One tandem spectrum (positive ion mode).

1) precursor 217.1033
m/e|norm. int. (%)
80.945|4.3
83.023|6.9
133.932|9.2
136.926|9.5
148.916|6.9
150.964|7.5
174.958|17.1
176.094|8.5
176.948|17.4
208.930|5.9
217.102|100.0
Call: Likely inorganic or metal-containing ion. A better scan would help confirm this. Elutes at 631 s.

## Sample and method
Species: Mus musculus
Instrument: Bruker impact HD (Q-TOF)
Sample: time: embryonic day 15.5
Data set: Maternal and fetal metabolites during MIA (mosue) E15.5
MassIVE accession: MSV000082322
